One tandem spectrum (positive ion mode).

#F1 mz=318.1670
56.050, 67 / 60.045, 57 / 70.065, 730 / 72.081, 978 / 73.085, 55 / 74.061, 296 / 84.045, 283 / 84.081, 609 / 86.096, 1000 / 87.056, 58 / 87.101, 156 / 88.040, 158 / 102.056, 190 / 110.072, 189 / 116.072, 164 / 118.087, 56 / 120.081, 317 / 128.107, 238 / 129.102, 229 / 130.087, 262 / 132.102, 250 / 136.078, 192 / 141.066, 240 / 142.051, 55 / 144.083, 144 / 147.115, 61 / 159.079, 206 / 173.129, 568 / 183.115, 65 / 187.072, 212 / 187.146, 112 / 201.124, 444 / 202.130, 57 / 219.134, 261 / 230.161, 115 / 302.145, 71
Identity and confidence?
Ion C13H24N3O6+, likely [M+H]+ of C13H23N3O6; structure open. This scan alone may not settle the call. (p = 0.87). Eluted at 1.3 min.
Peak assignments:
  56.050 C3H6N+
  60.045 C2H6NO+
  70.065 C4H8N+
  72.081 C4H10N+
  74.061 C3H8NO+
  84.045 C4H6NO+
  84.081 C5H10N+
  86.096 C5H12N+
  87.056 C3H7N2O+
  88.040 C3H6NO2+
  102.056 C4H8NO2+
  116.072 C5H10NO2+
  118.087 C5H12NO2+
  120.081 C8H10N+
  128.107 C7H14NO+
  129.102 C6H13N2O+
  130.087 C6H12NO2+
  132.102 C6H14NO2+
  141.066 C6H9N2O2+
  142.051 C6H8NO3+
  173.129 C8H17N2O2+
  187.072 C7H11N2O4+
  201.124 C9H17N2O3+
  219.134 C9H19N2O4+

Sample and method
Source: Mus musculus
Instrument: Q-Exactive
Preparation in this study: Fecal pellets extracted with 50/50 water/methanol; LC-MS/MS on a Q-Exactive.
Time: collection 11
Latitude and longitude as deposited: 32.84 N, 117.26 W
Medium: high-fat diet
Material: feces
Dose: 8 weeks
Extract: 50/50 water/methanol
Treatment: room air control
Setting: On counter
Cage: 3
Genotype: LDLR knockout
Project: Mouse Fecal Metabolites
